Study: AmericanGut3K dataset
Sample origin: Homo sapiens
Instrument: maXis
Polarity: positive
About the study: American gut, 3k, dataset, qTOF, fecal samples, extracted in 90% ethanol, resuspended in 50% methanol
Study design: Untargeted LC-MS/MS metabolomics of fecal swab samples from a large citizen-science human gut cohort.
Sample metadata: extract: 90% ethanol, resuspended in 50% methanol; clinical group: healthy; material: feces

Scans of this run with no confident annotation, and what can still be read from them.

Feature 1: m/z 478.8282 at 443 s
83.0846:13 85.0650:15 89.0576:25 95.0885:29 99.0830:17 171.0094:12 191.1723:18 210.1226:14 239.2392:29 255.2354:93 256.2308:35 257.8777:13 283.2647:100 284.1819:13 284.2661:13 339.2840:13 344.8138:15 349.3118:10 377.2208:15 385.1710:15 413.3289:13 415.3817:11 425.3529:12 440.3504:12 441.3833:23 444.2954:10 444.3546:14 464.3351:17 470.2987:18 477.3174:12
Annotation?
Fragments with one fitting formula: 85.0650 C5H9O+, 83.0846 C6H11+.

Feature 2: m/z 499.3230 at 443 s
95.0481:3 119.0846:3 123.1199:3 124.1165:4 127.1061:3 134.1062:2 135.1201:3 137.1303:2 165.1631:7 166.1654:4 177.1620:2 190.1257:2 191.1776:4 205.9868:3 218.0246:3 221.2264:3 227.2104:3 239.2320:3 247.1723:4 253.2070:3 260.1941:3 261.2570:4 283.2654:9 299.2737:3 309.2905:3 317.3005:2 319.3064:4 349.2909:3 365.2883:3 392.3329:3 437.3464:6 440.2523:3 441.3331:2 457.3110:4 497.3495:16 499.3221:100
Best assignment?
Losses from the precursor: C2H2O to 457.3110. Fragments with one fitting formula: 165.1631 C12H21+, 119.0846 C9H11+.

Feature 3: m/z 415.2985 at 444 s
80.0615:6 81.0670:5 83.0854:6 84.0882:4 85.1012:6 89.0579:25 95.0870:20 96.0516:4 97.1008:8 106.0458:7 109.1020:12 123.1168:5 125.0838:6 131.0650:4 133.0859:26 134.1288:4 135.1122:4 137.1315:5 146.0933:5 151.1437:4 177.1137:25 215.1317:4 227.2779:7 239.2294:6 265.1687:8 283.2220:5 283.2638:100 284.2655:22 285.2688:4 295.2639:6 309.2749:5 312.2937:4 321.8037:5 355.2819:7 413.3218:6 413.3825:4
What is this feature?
Fragments with one fitting formula: 137.1315 C10H17+, 123.1168 C9H15+, 97.1008 C7H13+, 85.1012 C6H13+, 83.0854 C6H11+.

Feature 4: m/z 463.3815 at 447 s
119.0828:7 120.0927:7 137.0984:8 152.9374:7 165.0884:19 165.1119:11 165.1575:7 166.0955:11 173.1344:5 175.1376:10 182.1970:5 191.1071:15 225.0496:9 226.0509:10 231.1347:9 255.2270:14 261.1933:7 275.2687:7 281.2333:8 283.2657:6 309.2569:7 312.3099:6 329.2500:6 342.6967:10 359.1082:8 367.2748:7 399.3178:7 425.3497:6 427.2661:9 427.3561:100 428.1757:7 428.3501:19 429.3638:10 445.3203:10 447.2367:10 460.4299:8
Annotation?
Composition C29H51O4+; not identified further. A better scan would help confirm this.
Ranked candidates for C29H50O4 [M+H]+: Alpha-Tocospiro A, CC(=O)C1(O)C(C)=C(C)C(=O)C12CCC(C)(CCCC(C)CCCC(C)CCCC(C)C)O2, p=11%; CC1=C(C)C(=O)C(CCC(C)(O)CCCC(C)CCCC(C)CCCC(C)(C)O)=C(C)C1=O, p=3%; not listed, p=86%
Annotated peaks: 165.1119 = C7H17O4+; 191.1071 = C12H15O2+; 427.3561 = C29H47O2+ (2 H2O lost)

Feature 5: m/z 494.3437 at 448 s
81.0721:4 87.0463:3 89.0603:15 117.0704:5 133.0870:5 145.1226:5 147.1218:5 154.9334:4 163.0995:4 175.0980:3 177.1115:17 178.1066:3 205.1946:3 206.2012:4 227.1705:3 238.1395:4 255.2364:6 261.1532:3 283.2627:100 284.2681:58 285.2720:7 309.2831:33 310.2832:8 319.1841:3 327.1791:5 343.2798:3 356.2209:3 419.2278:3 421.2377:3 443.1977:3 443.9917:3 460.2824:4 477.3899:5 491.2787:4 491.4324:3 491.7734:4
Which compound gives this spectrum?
Fragments with one fitting formula: 117.0704 C9H9+, 89.0603 C4H9O2+. Possible markers: 89.0603 (polyethylene glycol unit).

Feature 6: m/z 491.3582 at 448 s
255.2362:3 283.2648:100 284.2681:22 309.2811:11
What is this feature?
Composition C26H51O8+; not identified further. A better scan would help confirm this.

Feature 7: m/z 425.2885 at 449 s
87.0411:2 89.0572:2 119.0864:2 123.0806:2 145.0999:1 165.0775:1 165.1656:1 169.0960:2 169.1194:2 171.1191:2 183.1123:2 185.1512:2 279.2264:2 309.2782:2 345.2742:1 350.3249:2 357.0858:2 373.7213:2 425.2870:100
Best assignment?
Tentative composition C22H42NaO6+. A better scan would help confirm this.

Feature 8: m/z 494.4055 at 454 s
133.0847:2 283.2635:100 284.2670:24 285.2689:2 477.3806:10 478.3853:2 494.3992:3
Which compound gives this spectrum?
Composition C26H56NO7+; not identified further. Much of the strong signal is not assigned to this ion.

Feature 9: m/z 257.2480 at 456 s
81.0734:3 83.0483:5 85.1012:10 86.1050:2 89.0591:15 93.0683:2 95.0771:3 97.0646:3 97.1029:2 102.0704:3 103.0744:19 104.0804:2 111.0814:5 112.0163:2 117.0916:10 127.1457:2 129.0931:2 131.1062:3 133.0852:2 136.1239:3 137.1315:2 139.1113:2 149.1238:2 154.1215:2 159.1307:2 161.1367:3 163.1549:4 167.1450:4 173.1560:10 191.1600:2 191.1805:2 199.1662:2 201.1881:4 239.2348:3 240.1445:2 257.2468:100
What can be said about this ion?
Composition C16H33O2+; not identified further.

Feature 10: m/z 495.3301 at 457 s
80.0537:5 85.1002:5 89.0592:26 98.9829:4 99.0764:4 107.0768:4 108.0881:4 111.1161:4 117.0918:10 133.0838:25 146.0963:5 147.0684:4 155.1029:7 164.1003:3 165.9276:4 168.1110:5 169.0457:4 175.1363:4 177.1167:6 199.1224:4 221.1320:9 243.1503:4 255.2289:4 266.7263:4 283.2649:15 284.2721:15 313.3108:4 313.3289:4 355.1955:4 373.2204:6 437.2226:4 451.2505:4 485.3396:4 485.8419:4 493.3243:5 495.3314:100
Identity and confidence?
Tentative composition C28H47O7+. A better scan would help confirm this.

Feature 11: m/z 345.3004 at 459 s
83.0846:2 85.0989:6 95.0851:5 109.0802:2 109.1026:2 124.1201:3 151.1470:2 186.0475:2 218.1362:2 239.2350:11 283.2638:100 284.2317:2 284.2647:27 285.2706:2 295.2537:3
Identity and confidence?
[M+H]+ of C20H40O4; a weak lead is 2-(2-hydroxyethoxy)ethyl hexadecanoate, CCCCCCCCCCCCCCCC(=O)OCCOCCO or something close to it. Likely class: Fatty Acyls. A better scan would help confirm this.
Ranked candidates for C20H40O4 [M+H]+: 2-(2-hydroxyethoxy)ethyl hexadecanoate, CCCCCCCCCCCCCCCC(=O)OCCOCCO, p=62%; not listed, p=38%
Annotated peaks: 95.0851 = C7H11+; 239.2350 = C16H31O+; 283.2638 = C18H35O2+ (C2H6O2 lost)

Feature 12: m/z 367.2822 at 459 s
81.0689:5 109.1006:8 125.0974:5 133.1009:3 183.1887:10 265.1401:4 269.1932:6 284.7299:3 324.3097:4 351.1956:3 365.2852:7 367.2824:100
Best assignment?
Tentative composition C20H40NaO4+. A better scan would help confirm this.

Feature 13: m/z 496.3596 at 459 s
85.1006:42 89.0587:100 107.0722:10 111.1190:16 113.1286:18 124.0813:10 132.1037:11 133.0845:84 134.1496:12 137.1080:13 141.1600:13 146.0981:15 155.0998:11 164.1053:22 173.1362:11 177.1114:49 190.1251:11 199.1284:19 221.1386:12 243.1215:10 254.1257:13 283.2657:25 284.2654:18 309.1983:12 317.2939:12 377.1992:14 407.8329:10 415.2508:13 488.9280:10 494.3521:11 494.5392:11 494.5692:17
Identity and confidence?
Tentative composition C28H50NO6+. A better scan would help confirm this.

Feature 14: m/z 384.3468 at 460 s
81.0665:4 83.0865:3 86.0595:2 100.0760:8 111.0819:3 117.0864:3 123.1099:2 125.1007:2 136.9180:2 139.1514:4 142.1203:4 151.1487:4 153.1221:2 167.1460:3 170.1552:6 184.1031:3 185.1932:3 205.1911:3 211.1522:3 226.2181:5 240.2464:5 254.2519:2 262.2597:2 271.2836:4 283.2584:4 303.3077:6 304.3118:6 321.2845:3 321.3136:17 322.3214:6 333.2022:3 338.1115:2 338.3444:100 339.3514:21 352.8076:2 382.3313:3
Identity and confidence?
Composition C23H46NO3+; not identified further. A better scan would help confirm this.

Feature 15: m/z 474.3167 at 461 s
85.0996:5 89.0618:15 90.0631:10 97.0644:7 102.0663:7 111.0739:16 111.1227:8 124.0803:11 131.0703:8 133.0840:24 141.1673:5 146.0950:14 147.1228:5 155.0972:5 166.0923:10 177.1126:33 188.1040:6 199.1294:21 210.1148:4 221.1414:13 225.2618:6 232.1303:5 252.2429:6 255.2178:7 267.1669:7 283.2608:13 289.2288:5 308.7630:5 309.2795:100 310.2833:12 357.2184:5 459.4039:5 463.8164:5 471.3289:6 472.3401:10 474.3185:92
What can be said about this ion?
Fragments with one fitting formula: 147.1228 C5H15N4O+, 131.0703 C6H11O3+.

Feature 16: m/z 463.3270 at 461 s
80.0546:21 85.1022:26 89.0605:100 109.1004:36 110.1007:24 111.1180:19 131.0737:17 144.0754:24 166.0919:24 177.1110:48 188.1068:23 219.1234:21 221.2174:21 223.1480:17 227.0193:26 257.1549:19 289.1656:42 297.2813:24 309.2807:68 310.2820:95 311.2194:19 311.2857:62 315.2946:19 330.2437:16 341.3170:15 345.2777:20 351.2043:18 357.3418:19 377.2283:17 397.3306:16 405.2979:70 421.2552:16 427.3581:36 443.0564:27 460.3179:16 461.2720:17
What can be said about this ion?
Fragments with one fitting formula: 144.0754 C5H10N3O2+, 109.1004 C8H13+, 89.0605 C4H9O2+. Possible markers: 89.0605 (polyethylene glycol unit).
